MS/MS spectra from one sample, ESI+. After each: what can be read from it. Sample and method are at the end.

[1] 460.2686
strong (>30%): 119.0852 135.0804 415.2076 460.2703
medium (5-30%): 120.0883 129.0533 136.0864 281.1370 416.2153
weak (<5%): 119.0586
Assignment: Precursor loses C2H7N to 415.2076. Low-mass fragments fit 119.0852 C9H11+. RT = 6.1 min

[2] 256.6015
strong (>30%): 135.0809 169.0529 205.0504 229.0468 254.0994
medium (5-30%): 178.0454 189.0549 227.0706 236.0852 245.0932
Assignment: No annotation. RT = 6.1 min

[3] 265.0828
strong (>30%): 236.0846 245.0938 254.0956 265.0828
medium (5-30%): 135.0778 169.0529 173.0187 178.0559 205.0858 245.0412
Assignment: Ion formula C15H14NaO3+; adduct and structure open. Another ion of the same compound would help confirm this. Some main peaks are unassigned, so the spectrum may be mixed. RT = 6.1 min

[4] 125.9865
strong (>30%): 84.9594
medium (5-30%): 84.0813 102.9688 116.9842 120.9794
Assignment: Likely inorganic or metal-containing ion. RT = 6.2 min

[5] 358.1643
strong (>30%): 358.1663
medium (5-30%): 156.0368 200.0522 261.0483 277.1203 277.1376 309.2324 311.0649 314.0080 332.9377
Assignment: Best ion formula, uncertain: C20H24NO5+. A better scan would help confirm this. RT = 6.3 min

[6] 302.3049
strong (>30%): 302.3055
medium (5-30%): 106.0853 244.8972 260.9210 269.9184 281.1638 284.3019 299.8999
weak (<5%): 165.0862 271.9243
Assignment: Best ion formula, uncertain: C18H40NO2+. RT = 6.3 min

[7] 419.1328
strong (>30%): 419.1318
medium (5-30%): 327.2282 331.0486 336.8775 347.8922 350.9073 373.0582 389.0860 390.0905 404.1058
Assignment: Best ion formula, uncertain: C21H23O9+. RT = 6.3 min

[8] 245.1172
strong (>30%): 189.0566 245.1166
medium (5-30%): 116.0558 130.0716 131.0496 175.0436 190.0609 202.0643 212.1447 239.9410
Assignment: Ion formula C15H17O3+; adduct and structure open. RT = 6.3 min

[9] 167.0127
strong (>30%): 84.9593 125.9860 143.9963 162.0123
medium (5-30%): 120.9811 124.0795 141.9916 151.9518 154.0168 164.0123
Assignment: Likely inorganic or metal-containing ion. A better scan would help confirm this. RT = 6.3 min

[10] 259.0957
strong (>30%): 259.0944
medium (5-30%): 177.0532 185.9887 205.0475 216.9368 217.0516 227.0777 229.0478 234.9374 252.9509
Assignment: Best ion formula, uncertain: C15H15O4+. RT = 6.3 min

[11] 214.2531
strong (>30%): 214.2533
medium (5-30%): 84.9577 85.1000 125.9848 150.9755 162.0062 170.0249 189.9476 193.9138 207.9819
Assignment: Best ion formula, uncertain: C14H32N+. RT = 6.4 min

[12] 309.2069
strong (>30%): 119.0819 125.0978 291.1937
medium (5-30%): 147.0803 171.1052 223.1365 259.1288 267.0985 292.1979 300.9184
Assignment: Best ion formula, uncertain: C18H29O4+. Some main peaks are unassigned, so the spectrum may be mixed. RT = 6.4 min

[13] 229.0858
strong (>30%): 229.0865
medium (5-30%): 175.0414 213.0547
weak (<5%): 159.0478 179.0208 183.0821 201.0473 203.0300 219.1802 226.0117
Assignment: Best ion formula, uncertain: C14H13O3+. RT = 6.5 min

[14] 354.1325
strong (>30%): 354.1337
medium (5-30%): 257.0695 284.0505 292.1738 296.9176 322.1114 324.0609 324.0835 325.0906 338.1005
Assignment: Best ion formula, uncertain: C20H20NO5+. RT = 6.6 min

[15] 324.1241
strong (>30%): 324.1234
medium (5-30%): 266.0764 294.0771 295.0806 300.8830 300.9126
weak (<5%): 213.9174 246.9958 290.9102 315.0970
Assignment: Best ion formula, uncertain: C19H18NO4+. RT = 6.6 min

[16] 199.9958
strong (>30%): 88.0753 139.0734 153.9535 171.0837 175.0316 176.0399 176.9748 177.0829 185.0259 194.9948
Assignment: Precursor loses C2H6O to 153.9535. RT = 6.7 min

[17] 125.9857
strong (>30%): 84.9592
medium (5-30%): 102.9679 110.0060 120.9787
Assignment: Likely calcium adduct ion: CaC3H4NO2+. A better scan would help confirm this. RT = 6.7 min

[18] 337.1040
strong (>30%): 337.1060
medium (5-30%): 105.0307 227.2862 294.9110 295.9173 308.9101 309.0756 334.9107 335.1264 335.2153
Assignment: Best ion formula, uncertain: C18H18NaO5+. Another ion of the same compound would help confirm this. RT = 6.8 min

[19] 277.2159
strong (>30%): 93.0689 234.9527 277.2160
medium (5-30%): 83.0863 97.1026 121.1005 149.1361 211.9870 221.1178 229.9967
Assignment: Ion formula C18H29O2+; adduct and structure open. Some main peaks are unassigned, so the spectrum may be mixed. RT = 6.8 min

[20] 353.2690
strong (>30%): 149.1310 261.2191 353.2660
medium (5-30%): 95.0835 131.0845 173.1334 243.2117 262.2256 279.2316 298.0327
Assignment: A weak lead: MG 18:3, C21H36O4, [M+H]+. RT = 6.9 min

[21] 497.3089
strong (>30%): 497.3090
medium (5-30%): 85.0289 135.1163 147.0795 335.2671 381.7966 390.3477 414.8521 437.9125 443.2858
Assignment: Best ion formula, uncertain: C27H45O8+. A better scan would help confirm this. RT = 6.9 min

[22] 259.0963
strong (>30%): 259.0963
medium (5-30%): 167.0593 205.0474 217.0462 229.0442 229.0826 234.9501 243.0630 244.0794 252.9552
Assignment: Best ion formula, uncertain: C15H15O4+. RT = 6.9 min

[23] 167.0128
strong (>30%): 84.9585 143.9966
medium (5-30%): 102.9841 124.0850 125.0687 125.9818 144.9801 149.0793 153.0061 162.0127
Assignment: Likely manganese adduct ion: MnC6H10NO+. RT = 7.0 min

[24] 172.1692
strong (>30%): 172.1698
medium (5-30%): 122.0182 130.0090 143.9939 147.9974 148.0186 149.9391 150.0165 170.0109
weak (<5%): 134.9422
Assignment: Best ion formula, uncertain: C10H22NO+. Some main peaks are unassigned, so the spectrum may be mixed. RT = 7.0 min

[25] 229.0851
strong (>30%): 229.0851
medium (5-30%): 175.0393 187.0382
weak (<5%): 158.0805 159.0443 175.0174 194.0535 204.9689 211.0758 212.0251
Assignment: Ion formula C14H13O3+; adduct and structure open. RT = 7.1 min

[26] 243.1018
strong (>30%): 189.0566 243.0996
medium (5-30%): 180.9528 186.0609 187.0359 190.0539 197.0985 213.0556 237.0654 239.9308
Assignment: Ion formula C15H15O3+; adduct and structure open. Some main peaks are unassigned, so the spectrum may be mixed. RT = 7.1 min

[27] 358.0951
strong (>30%): 132.0459 164.0697 [C9H10NO2+]
medium (5-30%): 119.0295 133.0405 165.0742 185.0108 [C7H6ClN2O2+] 237.1064 279.1564 288.9164 298.8771
Assignment: [M+H]+ of C18H16ClN3O3; best candidate, uncertain: COC(=O)Nc1ccccc1COc1ccn(-c2ccc(Cl)cc2)n1. RT = 7.2 min.
Chance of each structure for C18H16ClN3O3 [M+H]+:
COC(=O)Nc1ccccc1COc1ccn(-c2ccc(Cl)cc2)n1: 0.68
other: 0.32

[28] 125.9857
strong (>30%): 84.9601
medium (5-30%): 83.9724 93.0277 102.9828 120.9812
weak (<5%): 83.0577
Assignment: Likely calcium adduct ion: CaC3H4NO2+. A better scan would help confirm this. RT = 7.2 min

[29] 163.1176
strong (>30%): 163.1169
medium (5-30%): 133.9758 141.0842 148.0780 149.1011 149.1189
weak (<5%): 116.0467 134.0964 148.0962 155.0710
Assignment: No annotation. RT = 7.3 min

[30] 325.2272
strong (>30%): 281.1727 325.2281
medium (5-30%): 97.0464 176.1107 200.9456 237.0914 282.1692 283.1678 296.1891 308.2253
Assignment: Best ion formula, uncertain: C21H29N2O+. RT = 7.3 min

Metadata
Organism or sample type: Citrus sinensis
Mass spectrometer: maXis 4G
Preparation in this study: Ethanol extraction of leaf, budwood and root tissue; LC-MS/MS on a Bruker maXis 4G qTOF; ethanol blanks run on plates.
Setting: orchard grove
Genotype: rootstock Sour Orange
Material: Leaf
Extract: ethanol
Strain: Parson Brown scion
Disease rating: 0.5
Title: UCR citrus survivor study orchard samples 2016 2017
